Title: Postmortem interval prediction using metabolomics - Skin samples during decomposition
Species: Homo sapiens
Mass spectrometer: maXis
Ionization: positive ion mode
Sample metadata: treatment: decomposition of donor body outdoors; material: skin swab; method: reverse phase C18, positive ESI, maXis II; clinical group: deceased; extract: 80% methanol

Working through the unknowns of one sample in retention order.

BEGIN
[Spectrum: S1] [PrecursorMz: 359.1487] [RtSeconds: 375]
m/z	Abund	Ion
105.0352	24	C7H5O+
121.0310	8
163.0750	100	C10H11O2+ (C10H12O4 lost)
164.0809	13
179.0714	56	C10H11O3+ (C10H12O3 lost)
357.2998	14
END
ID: Ion C20H23O6+, likely [M+H]+ of C20H22O6; structure open. This scan alone may not settle the call. Confidence 0.78.

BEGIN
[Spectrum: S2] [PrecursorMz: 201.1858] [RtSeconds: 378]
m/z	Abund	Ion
89.0611	16
90.0686	6
90.8876	5
95.0843	7	C7H11+ (C5H14O2 lost)
97.0963	6
101.0542	5
103.0742	5	C5H11O2+ (C7H14 lost)
114.1004	2
145.1305	7
167.1456	7
201.1866	100	C12H25O2+ precursor
END
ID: Tentatively Dodecanoic acid, CCCCCCCCCCCC(=O)O or a related isomer (C12H24O2, [M+H]+). Confidence 0.52.
Possible structures for C12H24O2 [M+H]+ (probability): Dodecanoic acid, CCCCCCCCCCCC(=O)O: 52% | Decyl acetate, CCCCCCCCCCOC(C)=O: 4% | none of these: 44%

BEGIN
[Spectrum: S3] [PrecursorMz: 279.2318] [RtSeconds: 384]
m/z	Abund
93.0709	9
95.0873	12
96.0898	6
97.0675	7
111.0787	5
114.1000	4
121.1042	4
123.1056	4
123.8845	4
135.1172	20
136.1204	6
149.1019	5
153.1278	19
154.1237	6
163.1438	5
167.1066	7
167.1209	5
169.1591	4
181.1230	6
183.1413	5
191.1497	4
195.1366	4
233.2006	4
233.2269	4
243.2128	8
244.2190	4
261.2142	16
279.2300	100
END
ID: Best ion formula, uncertain: C18H31O2+.

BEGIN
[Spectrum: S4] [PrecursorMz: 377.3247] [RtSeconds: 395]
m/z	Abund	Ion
85.1033	10
127.1500	13
133.0866	19
177.1094	16
195.1207	72	C8H19O5+ (C13H26 lost)
196.1277	14
197.1315	4
375.2491	5
377.3235	100	C21H45O5+ precursor
END
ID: Ion C21H45O5+, likely [M+H]+ of C21H44O5; structure open. This scan alone may not settle the call. Confidence 0.85.
Possible structures for C21H44O5 [M+H]+ (probability): 2-[2-[2-(2-tridecoxyethoxy)ethoxy]ethoxy]ethanol, CCCCCCCCCCCCCOCCOCCOCCOCCO: 31% | 2-[2-[2-(2-tridecan-6-yloxyethoxy)ethoxy]ethoxy]ethanol, CCCCCCCC(CCCCC)OCCOCCOCCOCCO: 4% | 2-[2-[2-(2-tridecan-7-yloxyethoxy)ethoxy]ethoxy]ethanol, CCCCCCC(CCCCCC)OCCOCCOCCOCCO: 3% | none of these: 62%

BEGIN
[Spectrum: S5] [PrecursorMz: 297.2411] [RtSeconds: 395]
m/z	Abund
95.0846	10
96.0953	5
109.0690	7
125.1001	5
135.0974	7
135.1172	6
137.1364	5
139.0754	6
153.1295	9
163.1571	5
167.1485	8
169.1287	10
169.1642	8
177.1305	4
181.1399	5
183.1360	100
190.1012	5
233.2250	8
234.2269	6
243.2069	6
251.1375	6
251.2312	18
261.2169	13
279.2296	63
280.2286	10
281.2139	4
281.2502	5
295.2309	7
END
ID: The ion is C18H33O3+. This scan alone may not settle the call. Much of the strong signal is not assigned to this ion.

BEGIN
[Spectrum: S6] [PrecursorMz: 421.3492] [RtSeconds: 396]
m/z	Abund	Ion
89.0601	5
99.1156	6	C7H15+
113.1082	3
113.1363	4
133.0880	26
177.1103	10
183.2052	5
195.1231	7	C8H19O5+
221.1103	3
227.2312	4
233.1346	3
239.0797	4
239.1474	71	C10H23O6+ (C13H26 lost)
240.1508	7
271.2624	6	C17H35O2+ (C6H14O4 lost)
272.2505	4
315.2931	8	C19H39O3+ (C4H10O3 lost)
333.1898	4
377.3205	3
407.3234	3
419.2699	6
419.3012	3
421.3497	100	C23H49O6+ precursor
END
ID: Ion C23H49O6+, likely [M+H]+ of C23H48O6; structure open. This scan alone may not settle the call. Confidence 0.84.
Possible structures for C23H48O6 [M+H]+ (probability): 2-[2-[2-[2-(2-tridecoxyethoxy)ethoxy]ethoxy]ethoxy]ethanol, CCCCCCCCCCCCCOCCOCCOCCOCCOCCO: 30% | CCCCCCCOCCOCCOCCOCCOCCOCCCCCC: 6% | CCCCCCCCOCCOCCOCCOCCOCCOCCCCC: 5% | CCCCCCCC(CCCCC)OCCOCCOCCOCCOCCO: 3% | CCCCCCCCC(CCCC)OCCOCCOCCOCCOCCO: 3% | none of these: 53%

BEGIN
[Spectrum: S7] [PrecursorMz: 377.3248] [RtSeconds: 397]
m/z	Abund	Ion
89.0588	9
113.1308	5	C8H17+
123.0954	3
128.1523	4
133.0837	12
149.0623	3
177.1074	10
195.1236	68	C8H19O5+ (C13H26 lost)
196.1022	4
196.1266	11
271.2549	6
363.3163	3
377.3251	100	C21H45O5+ precursor
END
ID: Ion C21H45O5+, likely [M+H]+ of C21H44O5; structure open. This scan alone may not settle the call. Confidence 0.88.
Possible structures for C21H44O5 [M+H]+ (probability): 2-[2-[2-(2-tridecoxyethoxy)ethoxy]ethoxy]ethanol, CCCCCCCCCCCCCOCCOCCOCCOCCO: 31% | 2-[2-[2-(2-tridecan-6-yloxyethoxy)ethoxy]ethoxy]ethanol, CCCCCCCC(CCCCC)OCCOCCOCCOCCO: 5% | 2-[2-[2-(2-tridecan-5-yloxyethoxy)ethoxy]ethoxy]ethanol, CCCCCCCCC(CCCC)OCCOCCOCCOCCO: 4% | 1-[2-[2-[2-(2-pentoxyethoxy)ethoxy]ethoxy]ethoxy]octane, CCCCCCCCOCCOCCOCCOCCOCCCCC: 3% | 1-[2-[2-[2-(2-hexoxyethoxy)ethoxy]ethoxy]ethoxy]heptane, CCCCCCCOCCOCCOCCOCCOCCCCCC: 3% | none of these: 54%

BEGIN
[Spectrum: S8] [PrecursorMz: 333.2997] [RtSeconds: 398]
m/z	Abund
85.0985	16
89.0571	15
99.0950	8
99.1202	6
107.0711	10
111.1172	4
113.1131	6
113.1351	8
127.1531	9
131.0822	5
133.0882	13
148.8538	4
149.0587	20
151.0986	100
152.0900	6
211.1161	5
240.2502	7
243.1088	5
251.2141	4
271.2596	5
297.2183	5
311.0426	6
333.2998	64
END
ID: Best ion formula, uncertain: C19H41O4+. This scan alone may not settle the call. Much of the strong signal is not assigned to this ion.

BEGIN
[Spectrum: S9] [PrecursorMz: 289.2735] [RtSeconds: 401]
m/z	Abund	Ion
85.0844	16
85.1021	57	C6H13+
99.1126	18
107.0718	100	C4H11O3+ (C13H26 lost)
113.1050	15
122.0995	11
127.1553	22
141.1651	25	C10H21+ (C7H16O3 lost)
173.0050	11
227.2224	19
249.1741	6
249.1953	14
263.0779	13
287.1465	11
289.2745	82	C17H37O3+ precursor
END
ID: Ion C17H37O3+, likely [M+H]+ of C17H36O3; structure open. This scan alone may not settle the call. Confidence 0.86.

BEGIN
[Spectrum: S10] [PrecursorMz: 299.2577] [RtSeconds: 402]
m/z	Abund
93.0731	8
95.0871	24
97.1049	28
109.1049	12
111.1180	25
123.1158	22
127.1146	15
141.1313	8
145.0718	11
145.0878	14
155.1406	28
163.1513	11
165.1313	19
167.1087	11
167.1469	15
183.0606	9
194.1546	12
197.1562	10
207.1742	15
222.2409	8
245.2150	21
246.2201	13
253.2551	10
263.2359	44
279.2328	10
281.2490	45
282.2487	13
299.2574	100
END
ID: The ion is C18H35O3+.

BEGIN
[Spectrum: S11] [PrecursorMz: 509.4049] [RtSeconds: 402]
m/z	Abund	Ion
85.1034	4
89.0448	9
89.0587	18
111.1183	5	C8H15+
113.1329	6	C8H17+
117.0946	8
133.0858	46
134.0963	5
151.0949	4	C6H15O4+
161.1155	5	C8H17O3+
177.1115	61
183.2103	7	C13H27+
195.1244	7	C8H19O5+
221.1380	11
227.2341	7
239.1461	6
265.1663	4	C12H25O6+
271.2617	21	C17H35O2+
283.1677	7
285.1821	5
315.2916	19	C19H39O3+ (C8H18O5 lost)
327.1199	5
327.2003	67	C14H31O8+ (C13H26 lost)
328.2017	12
421.3644	5
465.3600	6
507.2990	4
509.4090	100	C27H57O8+ precursor
END
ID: Ion C27H57O8+, likely [M+H]+ of C27H56O8; structure open. This scan alone may not settle the call. Confidence 0.84.
Possible structures for C27H56O8 [M+H]+ (probability): CCCCCCCCCCCCCOCCOCCOCCOCCOCCOCCOCCO: 22% | CC(C)CCCCCCCCCCOCCOCCOCCOCCOCCOCCOCCO: 9% | none of these: 69%

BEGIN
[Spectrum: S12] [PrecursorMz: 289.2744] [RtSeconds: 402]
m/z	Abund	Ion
85.0829	12
85.1030	14	C6H13+
86.1045	18
89.0593	44
99.1235	14
107.0715	100	C4H11O3+ (C13H26 lost)
108.0788	16
111.1229	12
113.1395	26
127.1492	22	C9H19+ (C8H18O3 lost)
149.0697	6
183.2114	12	C13H27+ (C4H10O3 lost)
191.1814	13	C14H23+ (C3H14O3 lost)
228.2347	13
249.1795	12
271.2116	9
END
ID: Ion C17H37O3+, likely [M+H]+ of C17H36O3; structure open. This scan alone may not settle the call. Confidence 0.86.

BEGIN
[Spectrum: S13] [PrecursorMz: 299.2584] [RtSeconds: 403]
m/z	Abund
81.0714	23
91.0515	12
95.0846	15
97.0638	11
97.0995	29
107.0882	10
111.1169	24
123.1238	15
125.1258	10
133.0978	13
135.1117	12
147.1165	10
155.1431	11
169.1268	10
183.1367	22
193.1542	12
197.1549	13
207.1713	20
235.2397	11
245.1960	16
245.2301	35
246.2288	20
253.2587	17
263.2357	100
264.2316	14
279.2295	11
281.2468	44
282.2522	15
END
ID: Mass differences fit H2O to 281.2468. By mass alone: 111.1169 C8H15+, 97.0995 C7H13+, 81.0714 C6H9+. No formula scored well. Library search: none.

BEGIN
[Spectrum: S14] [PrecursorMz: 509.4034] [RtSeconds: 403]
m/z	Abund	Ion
85.1010	3	C6H13+
89.0623	4
113.1304	6
117.0934	11
125.1303	3
127.1499	7	C9H19+
133.0876	63
135.0940	3
141.1293	4
177.0568	3
177.1109	48
183.2079	11
211.0947	3	C11H15O4+
221.1393	20
227.2191	3
239.1517	6	C10H23O6+
271.2631	20	C17H35O2+
283.1774	15	C12H27O7+
284.1696	3
315.2906	17	C19H39O3+ (C8H18O5 lost)
316.2990	4
327.1266	4
327.2009	73	C14H31O8+ (C13H26 lost)
328.2115	14
421.3569	5	C23H49O6+ (C4H8O2 lost)
507.3127	3
507.3526	3
509.4033	100	C27H57O8+ precursor
END
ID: Ion C27H57O8+, likely [M+H]+ of C27H56O8; structure open. Confidence 0.86.
Possible structures for C27H56O8 [M+H]+ (probability): CCCCCCCCCCCCCOCCOCCOCCOCCOCCOCCOCCO: 27% | CC(C)CCCCCCCCCCOCCOCCOCCOCCOCCOCCOCCO: 11% | none of these: 62%

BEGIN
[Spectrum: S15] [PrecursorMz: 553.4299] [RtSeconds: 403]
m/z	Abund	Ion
85.1000	4	C6H13+
89.0593	8	C4H9O2+
99.1164	3	C7H15+
113.1272	6
125.1322	3	C9H17+
133.0851	41	C6H13O3+
161.1168	3	C8H17O3+
177.1135	40	C8H17O4+
178.1157	5
183.2078	10
221.1370	10	C10H21O5+
227.2363	5	C15H31O+
239.1418	4	C17H19O+
265.1612	4
271.2639	22	C17H35O2+
272.2512	5
283.1756	9	C12H27O7+
309.1968	3
315.2871	17	C19H39O3+
327.1964	4
359.3089	3
371.2258	27	C16H35O9+ (C13H26 lost)
372.1825	3
372.2314	10
373.2396	4
509.3924	4
551.3654	3
553.4310	100	C29H61O9+ precursor
END
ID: Best ion formula, uncertain: C29H61O9+. This scan alone may not settle the call. Confidence 0.76.
Possible structures for C29H60O9 [M+H]+ (probability): CCCCCCCCCCCCCOCCOCCOCCOCCOCCOCCOCCOCCO: 10% | CC(C)CCCCCCCCCCOCCOCCOCCOCCOCCOCCOCCOCCO: 8% | none of these: 82%

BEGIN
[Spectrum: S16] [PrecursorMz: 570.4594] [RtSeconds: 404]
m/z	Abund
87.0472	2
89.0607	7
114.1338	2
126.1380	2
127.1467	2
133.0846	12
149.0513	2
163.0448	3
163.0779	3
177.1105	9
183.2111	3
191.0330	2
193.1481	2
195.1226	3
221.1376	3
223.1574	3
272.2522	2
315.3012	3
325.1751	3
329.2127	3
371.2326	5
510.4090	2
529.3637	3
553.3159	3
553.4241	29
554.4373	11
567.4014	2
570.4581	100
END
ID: Best ion formula, uncertain: C29H64NO9+. This ion alone may not settle the call.

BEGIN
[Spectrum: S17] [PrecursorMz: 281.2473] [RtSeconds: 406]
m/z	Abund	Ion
83.0889	11
93.0685	14	C7H9+ (C11H24O2 lost)
95.0867	15	C7H11+ (C11H22O2 lost)
97.0624	15
97.0820	13
97.1024	66	C7H13+ (C11H20O2 lost)
111.0874	8
111.1168	18	C8H15+ (C10H18O2 lost)
115.0802	10
121.1026	12	C9H13+ (C9H20O2 lost)
123.1174	15	C9H15+ (C9H18O2 lost)
125.1306	19
133.1027	22	C10H13+ (C8H20O2 lost)
153.1294	10
161.1283	18
171.1374	8	C10H19O2+ (C8H14 lost)
175.1470	21
177.1645	14	C13H21+ (C5H12O2 lost)
185.1563	8
193.1592	14	C13H21O+ (C5H12O lost)
197.1545	13	C12H21O2+ (C6H12 lost)
207.1795	10
221.2274	10	C16H29+ (C2H4O2 lost)
245.2283	41	C18H29+ (2 H2O lost)
246.2292	12
263.2378	100	C18H31O+ (H2O lost)
264.2404	22
281.2479	64	C18H33O2+ precursor
END
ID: The ion is C18H33O2+. Confidence 0.99.

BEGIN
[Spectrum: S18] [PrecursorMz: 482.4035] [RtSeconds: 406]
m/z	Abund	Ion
89.0596	5
133.0868	20
177.1157	15
183.2213	4
195.1223	7	C8H19O5+
283.1709	22
465.2704	8
465.3777	100	C25H53O7+ (NH3 lost)
466.3799	26
467.3893	8
480.2824	5
480.3508	8
482.4017	52	C25H56NO7+ precursor
END
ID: Ion C25H56NO7+, likely [M+NH4]+ of C25H52O7; structure open. Likely class: Organooxygen compounds. This scan alone may not settle the call. Confidence 0.83.
Possible structures for C25H52O7 [M+NH4]+ (probability): CCCCCCCCCCCCCOCCOCCOCCOCCOCCOCCO: 27% | CC(C)CCCCCCCCCCOCCOCCOCCOCCOCCOCCO: 12% | none of these: 61%

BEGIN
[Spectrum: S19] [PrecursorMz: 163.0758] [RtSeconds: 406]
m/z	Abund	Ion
105.0134	11
105.0333	54	C7H5O+ (C3H6O lost)
163.0753	100	C10H11O2+ precursor
END
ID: The ion is C10H11O2+. This scan alone may not settle the call. Confidence 0.97.
Possible structures (probability): Benzoylacetone, CC(=O)CC(=O)c1ccccc1 as [M+H]+: 21% | Allyl benzoate, C=CCOC(=O)c1ccccc1 as [M+H]+: 9% | 3-hydroxypropyl benzoate, O=C(OCCCO)c1ccccc1 as [M+H-H2O]+: 8% | none of these: 62%
